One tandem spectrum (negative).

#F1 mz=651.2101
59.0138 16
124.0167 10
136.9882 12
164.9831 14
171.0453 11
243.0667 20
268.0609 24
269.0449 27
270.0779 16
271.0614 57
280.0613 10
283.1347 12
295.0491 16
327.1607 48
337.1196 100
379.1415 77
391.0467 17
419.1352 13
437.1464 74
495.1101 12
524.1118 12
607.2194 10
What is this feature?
Losses from the precursor: CO2 to 607.2194. Small ions: 59.0138 C2H3O2-. Formula: undetermined. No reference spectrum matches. CE 27.5.

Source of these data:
Study organism: Scutellaria barbata
MS platform: Q Exactive
Dataset: Reference metabolome of Scutellaria barbata, several tissues, redundant spectra removed
